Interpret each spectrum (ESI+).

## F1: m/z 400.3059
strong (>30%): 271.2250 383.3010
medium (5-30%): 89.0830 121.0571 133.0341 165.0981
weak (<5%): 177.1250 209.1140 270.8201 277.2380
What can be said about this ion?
Tentative composition C22H42NO5+. Elutes at 134 s.

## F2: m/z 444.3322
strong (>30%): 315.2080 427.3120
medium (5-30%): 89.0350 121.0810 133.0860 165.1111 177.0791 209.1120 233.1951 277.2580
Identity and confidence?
Ion formula C24H46NO6+; adduct and structure open. This scan alone may not settle the call. Some main peaks are unassigned, so the spectrum may be mixed. Elutes at 135 s.

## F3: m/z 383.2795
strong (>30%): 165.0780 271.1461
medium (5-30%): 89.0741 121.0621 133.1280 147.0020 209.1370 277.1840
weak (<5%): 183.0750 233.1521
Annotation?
Tentative composition C22H39O5+. Another ion of the same compound would help confirm this. Some main peaks are unassigned, so the spectrum may be mixed. Elutes at 135 s.

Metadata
Source: Komagataella phaffii
Acquired on: Orbitrap ID-X
Study design: Lipidomics of the yeast Komagataella phaffii by reverse-phase LC-MS/MS and MSn on an Orbitrap ID-X. The data set serves lipid annotation using MS3 fragmentation; no experimental groups are compared.
Material: yeast cells
Method: reverse phase, positive mode, MSn (MS3) on Orbitrap ID-X
Data set: Komagataella phaffii lipids RP IDX
Accession: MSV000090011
